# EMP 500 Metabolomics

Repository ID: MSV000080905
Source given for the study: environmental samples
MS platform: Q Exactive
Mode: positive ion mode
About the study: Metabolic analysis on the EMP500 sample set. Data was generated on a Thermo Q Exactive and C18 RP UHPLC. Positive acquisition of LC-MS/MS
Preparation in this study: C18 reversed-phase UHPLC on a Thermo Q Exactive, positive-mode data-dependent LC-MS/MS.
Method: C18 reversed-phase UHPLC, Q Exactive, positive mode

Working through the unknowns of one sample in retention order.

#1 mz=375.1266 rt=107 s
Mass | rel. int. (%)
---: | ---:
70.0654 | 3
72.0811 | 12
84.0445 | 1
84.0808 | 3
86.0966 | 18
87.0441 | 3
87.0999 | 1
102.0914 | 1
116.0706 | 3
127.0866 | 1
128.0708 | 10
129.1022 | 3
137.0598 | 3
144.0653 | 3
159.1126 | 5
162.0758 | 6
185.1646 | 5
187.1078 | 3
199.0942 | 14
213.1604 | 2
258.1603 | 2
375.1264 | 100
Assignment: Neutral losses: C6H8O6 to 199.0942. By mass alone: 144.0653 C6H10NO3+, 116.0706 C5H10NO2+, 87.0441 C4H7O2+, 86.0966 C5H12N+, 84.0808 C5H10N+, 84.0445 C4H6NO+, 72.0811 C4H10N+, 70.0654 C4H8N+. Commonly read as 86.0966 (leucine or isoleucine immonium), 70.0654 (proline immonium), though other structures fit. No formula scored well. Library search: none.

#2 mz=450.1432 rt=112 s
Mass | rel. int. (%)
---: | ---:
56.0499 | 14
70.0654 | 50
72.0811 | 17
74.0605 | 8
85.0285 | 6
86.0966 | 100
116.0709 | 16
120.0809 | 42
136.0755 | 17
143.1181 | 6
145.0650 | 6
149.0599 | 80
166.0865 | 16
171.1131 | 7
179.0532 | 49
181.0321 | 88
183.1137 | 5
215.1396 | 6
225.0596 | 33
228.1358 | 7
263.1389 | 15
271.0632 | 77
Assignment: By mass alone: 120.0809 C8H10N+, 116.0709 C5H10NO2+, 86.0966 C5H12N+, 85.0285 C4H5O2+, 74.0605 C3H8NO+, 72.0811 C4H10N+, 70.0654 C4H8N+, 56.0499 C3H6N+. Commonly read as 120.0809 (phenylalanine immonium), 86.0966 (leucine or isoleucine immonium), 70.0654 (proline immonium), though other structures fit. No formula scored well. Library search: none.

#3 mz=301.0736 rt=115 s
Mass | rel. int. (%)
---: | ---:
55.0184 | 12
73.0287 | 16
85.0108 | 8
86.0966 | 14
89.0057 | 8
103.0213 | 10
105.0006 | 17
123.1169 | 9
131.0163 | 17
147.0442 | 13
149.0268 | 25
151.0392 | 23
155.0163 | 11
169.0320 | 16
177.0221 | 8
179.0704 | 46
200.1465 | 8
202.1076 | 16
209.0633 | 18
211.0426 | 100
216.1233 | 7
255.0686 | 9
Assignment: Neutral losses: C5H8O4 to 169.0320, C6H10O4 to 155.0163. By mass alone: 123.1169 C9H15+, 86.0966 C5H12N+, 73.0287 C3H5O2+, 55.0184 C3H3O+. No formula scored well. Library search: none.

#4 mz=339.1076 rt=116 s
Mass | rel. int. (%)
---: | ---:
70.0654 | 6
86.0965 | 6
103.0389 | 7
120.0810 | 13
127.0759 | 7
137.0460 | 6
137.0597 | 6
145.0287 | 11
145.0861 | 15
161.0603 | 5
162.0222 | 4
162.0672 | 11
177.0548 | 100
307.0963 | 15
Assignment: Neutral losses: C6H10O5 to 177.0548. By mass alone: 127.0759 C7H11O2+, 120.0810 C8H10N+, 103.0389 C4H7O3+, 86.0965 C5H12N+, 70.0654 C4H8N+. No formula scored well. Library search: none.

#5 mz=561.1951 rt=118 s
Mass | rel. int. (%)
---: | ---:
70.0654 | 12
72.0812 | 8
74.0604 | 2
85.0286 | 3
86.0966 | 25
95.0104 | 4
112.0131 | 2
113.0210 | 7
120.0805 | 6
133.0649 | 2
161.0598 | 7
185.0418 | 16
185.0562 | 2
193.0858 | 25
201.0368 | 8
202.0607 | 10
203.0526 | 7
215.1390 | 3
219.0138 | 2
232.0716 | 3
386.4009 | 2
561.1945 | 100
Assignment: By mass alone: 120.0805 C8H10N+, 86.0966 C5H12N+, 85.0286 C4H5O2+, 74.0604 C3H8NO+, 72.0812 C4H10N+, 70.0654 C4H8N+. Commonly read as 120.0805 (phenylalanine immonium), 86.0966 (leucine or isoleucine immonium), 70.0654 (proline immonium), though other structures fit. No formula scored well. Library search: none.

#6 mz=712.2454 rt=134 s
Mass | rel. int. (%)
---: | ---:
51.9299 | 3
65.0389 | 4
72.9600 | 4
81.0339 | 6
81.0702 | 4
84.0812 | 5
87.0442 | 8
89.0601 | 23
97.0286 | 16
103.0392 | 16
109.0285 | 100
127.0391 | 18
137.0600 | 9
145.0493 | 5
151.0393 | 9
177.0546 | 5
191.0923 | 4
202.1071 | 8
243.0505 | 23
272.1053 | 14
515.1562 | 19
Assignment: Ion formula probably C32H42NO17+.
Assigned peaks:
- 65.0389: C5H5+
- 81.0339: C5H5O+
- 87.0442: C4H7O2+
- 89.0601: C4H9O2+
- 97.0286: C5H5O2+
- 103.0392: C4H7O3+
- 109.0285: C6H5O2+
- 127.0391: C6H7O3+
- 137.0600: C8H9O2+
- 145.0493: C6H9O4+
- 151.0393: C8H7O3+
- 177.0546: C10H9O3+
- 191.0923: C8H15O5+
- 202.1071: C9H16NO4+
- 243.0505: C10H11O7+
- 272.1053: C16H16O4+•
- 515.1562: C26H27O11+
Candidates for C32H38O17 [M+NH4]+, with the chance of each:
- COc1cc(C2C3C(=O)OCC4OC(CO)(OC5OC(CO)C(O)C(O)C5O)C(OC(=O)C3C2c2ccc(O)c(OC)c2)C4O)ccc1O: 34%
- Sucrose 1',4'-(4,4'-dihydroxy-3,3'-dimethoxy-b-truxinate), COc1cc(C2C3C(=O)OCC4(OC5OC(CO)C(O)C(O)C5O)OC(CO)C(OC(=O)C3C2c2ccc(O)c(OC)c2)C4O)ccc1O: 7%
- something else: 59%

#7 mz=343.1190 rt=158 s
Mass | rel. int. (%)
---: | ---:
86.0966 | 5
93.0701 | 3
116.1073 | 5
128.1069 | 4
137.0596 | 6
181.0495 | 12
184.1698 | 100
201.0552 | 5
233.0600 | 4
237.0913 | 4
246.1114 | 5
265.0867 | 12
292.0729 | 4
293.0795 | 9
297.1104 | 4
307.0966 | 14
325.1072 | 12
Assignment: Ion formula probably C19H19O6+. This scan alone may not settle the call. Some main peaks are unassigned, so the spectrum may be mixed.

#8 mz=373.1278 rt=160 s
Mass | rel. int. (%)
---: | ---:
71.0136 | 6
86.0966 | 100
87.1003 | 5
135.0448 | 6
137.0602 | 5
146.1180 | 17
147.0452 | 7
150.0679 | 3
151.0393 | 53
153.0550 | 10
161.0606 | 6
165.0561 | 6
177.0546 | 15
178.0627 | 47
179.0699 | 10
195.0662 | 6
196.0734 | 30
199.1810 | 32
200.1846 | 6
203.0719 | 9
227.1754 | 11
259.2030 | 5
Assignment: By mass alone: 153.0550 C8H9O3+, 146.1180 C7H16NO2+, 86.0966 C5H12N+, 71.0136 C3H3O2+. Commonly read as 86.0966 (leucine or isoleucine immonium), though other structures fit. No formula scored well. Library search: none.
